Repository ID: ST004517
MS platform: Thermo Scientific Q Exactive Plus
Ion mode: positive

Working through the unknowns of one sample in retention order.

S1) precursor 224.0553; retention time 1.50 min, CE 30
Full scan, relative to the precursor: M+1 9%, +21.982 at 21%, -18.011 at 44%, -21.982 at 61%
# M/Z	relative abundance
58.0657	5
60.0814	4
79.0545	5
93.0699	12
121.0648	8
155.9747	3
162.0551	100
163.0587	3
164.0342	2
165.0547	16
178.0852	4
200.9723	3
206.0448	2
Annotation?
Ion C10H10NO5+, likely [M+H]+ of C10H9NO5; structure open. This scan alone may not settle the call. Estimated probability 0.88.
Candidates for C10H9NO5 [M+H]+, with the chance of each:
2,3-dihydro-3,5-dihydroxy-2-oxo-3-indoleacetic acid, O=C(O)CC1(O)C(=O)Nc2ccc(O)cc21, p=36%
CC1(OC(=O)O)CC2=CC(=O)C(=O)C=C2N1, p=4%
4,6-dihydroxy-2-oxo-1,3-dihydroquinoline-4-carboxylic acid, O=C1CC(O)(C(=O)O)c2cc(O)ccc2N1, p=3%
other, p=57%
Peak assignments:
79.0545: C6H7+
93.0699: C7H9+
121.0648: C8H9O+
162.0551: C9H8NO2+
165.0547: C9H9O3+

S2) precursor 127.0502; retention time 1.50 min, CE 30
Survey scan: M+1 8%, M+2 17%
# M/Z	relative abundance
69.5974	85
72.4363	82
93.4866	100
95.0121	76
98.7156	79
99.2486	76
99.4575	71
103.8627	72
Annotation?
Ion formula probably C5H7N2O2+. This scan alone may not settle the call. Much of the strong signal is not assigned to this ion.

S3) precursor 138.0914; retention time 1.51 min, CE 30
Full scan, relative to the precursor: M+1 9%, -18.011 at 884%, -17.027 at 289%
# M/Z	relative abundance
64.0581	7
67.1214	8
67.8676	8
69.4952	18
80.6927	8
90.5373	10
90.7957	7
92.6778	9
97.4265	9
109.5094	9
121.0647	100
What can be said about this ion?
Ion formula C8H12NO+; adduct and structure open. This scan alone may not settle the call. Estimated probability 0.98.
Peak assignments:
121.0647: C8H9O+

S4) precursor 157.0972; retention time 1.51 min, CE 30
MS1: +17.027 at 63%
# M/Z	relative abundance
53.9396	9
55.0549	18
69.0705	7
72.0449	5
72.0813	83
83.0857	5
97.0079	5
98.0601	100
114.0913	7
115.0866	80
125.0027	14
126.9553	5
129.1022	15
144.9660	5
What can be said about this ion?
Ion C7H13N2O2+, likely [M+H]+ of C7H12N2O2; structure open. Estimated probability 0.78.
Peak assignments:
55.0549: C4H7+
69.0705: C5H9+
72.0449: C3H6NO+
72.0813: C4H10N+
83.0857: C6H11+
98.0601: C5H8NO+
114.0913: C6H12NO+
115.0866: C5H11N2O+
129.1022: C6H13N2O+

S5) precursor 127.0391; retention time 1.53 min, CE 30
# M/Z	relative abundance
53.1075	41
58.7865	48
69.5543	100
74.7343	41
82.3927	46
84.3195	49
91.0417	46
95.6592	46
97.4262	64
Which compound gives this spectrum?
Ion formula C6H7O3+; adduct and structure open. May be an in-source fragment. Much of the strong signal is not assigned to this ion. The spectrum may be mixed.

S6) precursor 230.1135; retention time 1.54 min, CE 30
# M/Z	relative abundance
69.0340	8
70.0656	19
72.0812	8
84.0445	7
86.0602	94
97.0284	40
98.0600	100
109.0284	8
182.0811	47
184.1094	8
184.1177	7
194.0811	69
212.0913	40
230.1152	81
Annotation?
Fragments with one fitting formula: 109.0284 C6H5O2+, 98.0600 C5H8NO+, 97.0284 C5H5O2+, 86.0602 C4H8NO+, 84.0445 C4H6NO+, 72.0812 C4H10N+, 70.0656 C4H8N+, 69.0340 C4H5O+. Often a marker: 70.0656 (proline immonium); isomers are possible. No formula scored well. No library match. The spectrum may be mixed.

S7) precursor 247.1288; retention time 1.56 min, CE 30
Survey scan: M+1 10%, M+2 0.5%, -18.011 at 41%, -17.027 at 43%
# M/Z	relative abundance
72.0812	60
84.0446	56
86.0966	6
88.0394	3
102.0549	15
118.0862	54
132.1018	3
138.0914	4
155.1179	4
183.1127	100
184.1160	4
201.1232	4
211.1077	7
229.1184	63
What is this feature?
[M+H]+ of C10H18N2O5; a weak lead is H-glu-val-oh, CC(C)C(NC(=O)C(N)CCC(=O)O)C(=O)O or something close to it. Likely class: Carboxylic acids and derivatives. Estimated probability 0.66.
Candidates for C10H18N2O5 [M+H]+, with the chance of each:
H-glu-val-oh, CC(C)C(NC(=O)C(N)CCC(=O)O)C(=O)O, p=66%
gamma-glutamylvaline, CC(C)C(NC(=O)CCC(N)C(=O)O)C(=O)O, p=4%
other, p=30%
Peak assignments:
72.0812: C4H10N+
84.0446: C4H6NO+
86.0966: C5H12N+
102.0549: C4H8NO2+
118.0862: C5H12NO2+
138.0914: C8H12NO+
183.1127: C9H15N2O2+
201.1232: C9H17N2O3+
211.1077: C10H15N2O3+
229.1184: C10H17N2O4+

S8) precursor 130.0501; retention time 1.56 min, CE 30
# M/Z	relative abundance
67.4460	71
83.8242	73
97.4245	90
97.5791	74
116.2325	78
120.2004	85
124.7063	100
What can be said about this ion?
Ion formula probably C5H8NO3+. This scan alone may not settle the call. Much of the strong signal is not assigned to this ion. The spectrum may be mixed.

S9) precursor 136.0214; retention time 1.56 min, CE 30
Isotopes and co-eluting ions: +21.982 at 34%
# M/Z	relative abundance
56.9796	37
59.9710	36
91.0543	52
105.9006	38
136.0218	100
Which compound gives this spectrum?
Ion formula probably C7H6NS+.

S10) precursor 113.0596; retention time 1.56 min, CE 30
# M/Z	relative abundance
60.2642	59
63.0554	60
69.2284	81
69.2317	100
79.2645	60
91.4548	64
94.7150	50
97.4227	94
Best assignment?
Ion formula probably C6H9O2+. This scan alone may not settle the call. Much of the strong signal is not assigned to this ion. The spectrum may be mixed.

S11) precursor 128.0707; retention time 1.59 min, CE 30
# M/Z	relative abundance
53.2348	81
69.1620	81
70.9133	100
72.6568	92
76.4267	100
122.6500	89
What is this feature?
Ion formula probably C6H10NO2+. This scan alone may not settle the call. Much of the strong signal is not assigned to this ion. The spectrum may be mixed.

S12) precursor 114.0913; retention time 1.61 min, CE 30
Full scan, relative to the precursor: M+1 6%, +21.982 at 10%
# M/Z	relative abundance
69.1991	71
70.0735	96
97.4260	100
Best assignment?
Ion formula C6H12NO+; adduct and structure open. Another ion of the same compound would help confirm this. Much of the strong signal is not assigned to this ion.

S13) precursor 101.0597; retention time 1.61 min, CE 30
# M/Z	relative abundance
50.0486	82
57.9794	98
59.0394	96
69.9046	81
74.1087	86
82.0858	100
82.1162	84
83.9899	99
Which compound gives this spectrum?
Ion C5H9O2+, likely [M+H]+ of C5H8O2; structure open. Much of the strong signal is not assigned to this ion. The spectrum may be mixed.

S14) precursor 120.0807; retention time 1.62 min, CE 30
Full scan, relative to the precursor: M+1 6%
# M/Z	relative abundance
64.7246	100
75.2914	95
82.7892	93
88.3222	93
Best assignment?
Ion formula C8H10N+; adduct and structure open. May be an in-source fragment. Much of the strong signal is not assigned to this ion.

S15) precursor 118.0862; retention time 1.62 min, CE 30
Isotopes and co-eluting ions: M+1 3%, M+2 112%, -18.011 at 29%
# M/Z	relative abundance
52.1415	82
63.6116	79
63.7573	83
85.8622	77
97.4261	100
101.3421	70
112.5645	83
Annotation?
Ion formula probably C5H12NO2+. This scan alone may not settle the call. Much of the strong signal is not assigned to this ion.

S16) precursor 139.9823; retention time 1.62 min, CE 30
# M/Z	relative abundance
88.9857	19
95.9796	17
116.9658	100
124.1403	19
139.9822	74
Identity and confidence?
Likely inorganic or metal-containing ion. Estimated probability 0.65. The spectrum may be mixed.

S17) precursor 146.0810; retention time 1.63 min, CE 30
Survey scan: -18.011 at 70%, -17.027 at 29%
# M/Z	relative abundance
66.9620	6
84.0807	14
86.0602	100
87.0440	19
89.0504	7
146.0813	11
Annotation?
Ion C6H12NO3+, likely [M+H]+ of C6H11NO3; structure open. Estimated probability 0.88.
Candidates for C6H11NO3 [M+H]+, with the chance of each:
4-acetamidobutanoate, CC(=O)NCCCC(=O)O, p=48%
Methyl aminolevulinate, COC(=O)CCC(=O)CN, p=3%
other, p=49%
Peak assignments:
84.0807: C5H10N+
86.0602: C4H8NO+
87.0440: C4H7O2+
146.0813: C6H12NO3+ (precursor)

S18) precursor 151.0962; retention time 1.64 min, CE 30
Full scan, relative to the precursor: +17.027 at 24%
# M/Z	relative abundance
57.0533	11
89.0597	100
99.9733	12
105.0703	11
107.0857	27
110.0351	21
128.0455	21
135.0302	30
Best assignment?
Likely Triethylene glycol, OCCOCCOCCO (C6H14O4, [M+H]+).

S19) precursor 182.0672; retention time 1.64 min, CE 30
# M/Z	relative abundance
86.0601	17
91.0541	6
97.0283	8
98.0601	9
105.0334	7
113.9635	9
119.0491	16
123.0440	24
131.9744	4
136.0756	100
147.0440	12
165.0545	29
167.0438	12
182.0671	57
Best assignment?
Ion formula probably C6H8N5O2+. This scan alone may not settle the call. The spectrum may be mixed.

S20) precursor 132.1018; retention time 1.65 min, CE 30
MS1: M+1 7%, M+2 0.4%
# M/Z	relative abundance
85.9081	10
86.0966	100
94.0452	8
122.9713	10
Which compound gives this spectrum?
Ion C6H14NO2+, likely [M+H]+ of C6H13NO2; structure open. Estimated probability 0.77.
Candidates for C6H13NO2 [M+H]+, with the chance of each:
Isoleucine, CCC(C)C(N)C(=O)O, p=27%
Leucine, CC(C)CC(N)C(=O)O, p=5%
other, p=68%
Peak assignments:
86.0966: C5H12N+

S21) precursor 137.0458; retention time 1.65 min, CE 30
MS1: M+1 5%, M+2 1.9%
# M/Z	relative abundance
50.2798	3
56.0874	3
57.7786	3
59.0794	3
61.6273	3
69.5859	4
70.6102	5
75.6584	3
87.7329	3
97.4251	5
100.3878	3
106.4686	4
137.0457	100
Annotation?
Ion formula C5H5N4O+; adduct and structure open. This scan alone may not settle the call.

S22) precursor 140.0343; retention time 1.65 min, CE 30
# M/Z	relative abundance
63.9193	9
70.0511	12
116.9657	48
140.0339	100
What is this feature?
Ion formula probably C6H6NO3+.

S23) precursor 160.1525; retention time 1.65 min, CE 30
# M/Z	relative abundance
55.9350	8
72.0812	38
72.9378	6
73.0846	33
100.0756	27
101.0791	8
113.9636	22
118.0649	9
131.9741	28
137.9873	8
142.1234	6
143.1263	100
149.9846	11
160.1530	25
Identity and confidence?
Ion formula C8H19N2O+; adduct and structure open. The selected precursor is its M+1 isotope peak.

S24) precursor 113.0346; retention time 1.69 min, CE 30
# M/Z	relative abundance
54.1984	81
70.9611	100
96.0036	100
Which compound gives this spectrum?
Ion formula probably C4H5N2O2+. This scan alone may not settle the call. Much of the strong signal is not assigned to this ion. The spectrum may be mixed.

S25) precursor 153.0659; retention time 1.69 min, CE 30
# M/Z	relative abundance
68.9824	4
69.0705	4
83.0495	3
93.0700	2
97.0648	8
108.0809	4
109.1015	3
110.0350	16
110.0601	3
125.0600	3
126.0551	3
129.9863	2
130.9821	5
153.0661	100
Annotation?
Ion formula probably C7H9N2O2+. The spectrum may be mixed.

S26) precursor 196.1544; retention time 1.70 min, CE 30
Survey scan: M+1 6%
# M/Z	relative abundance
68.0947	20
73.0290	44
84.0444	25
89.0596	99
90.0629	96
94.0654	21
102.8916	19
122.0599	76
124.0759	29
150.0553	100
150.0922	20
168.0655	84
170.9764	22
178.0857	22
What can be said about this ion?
Ion formula probably C8H22NO4+. The call may need more than this one scan.

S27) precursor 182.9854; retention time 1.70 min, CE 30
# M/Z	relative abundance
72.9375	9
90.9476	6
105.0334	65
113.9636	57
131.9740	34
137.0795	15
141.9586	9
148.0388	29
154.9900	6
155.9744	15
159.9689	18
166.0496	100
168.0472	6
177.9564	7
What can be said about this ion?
Likely inorganic or metal-containing ion. This scan alone may not settle the call. Estimated probability 0.78. The spectrum may be mixed.

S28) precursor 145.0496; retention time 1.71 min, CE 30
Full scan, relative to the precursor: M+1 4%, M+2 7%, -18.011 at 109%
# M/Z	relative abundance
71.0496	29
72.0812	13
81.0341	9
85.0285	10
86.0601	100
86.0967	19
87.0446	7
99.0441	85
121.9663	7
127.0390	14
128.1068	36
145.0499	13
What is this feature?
Losses from the precursor: H2O to 127.0390, CH2O2 to 99.0441, C2H2O3 to 71.0496. Fragments with one fitting formula: 127.0390 C6H7O3+, 99.0441 C5H7O2+, 87.0446 C4H7O2+, 85.0285 C4H5O2+, 81.0341 C5H5O+, 71.0496 C4H7O+. No formula scored well. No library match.

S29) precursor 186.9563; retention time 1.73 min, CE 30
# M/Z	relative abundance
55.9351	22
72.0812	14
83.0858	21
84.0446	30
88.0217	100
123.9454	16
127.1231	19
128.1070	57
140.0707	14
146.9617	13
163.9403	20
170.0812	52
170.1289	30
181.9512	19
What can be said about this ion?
Likely inorganic or metal-containing ion. This scan alone may not settle the call. Estimated probability 0.78. The spectrum may be mixed.
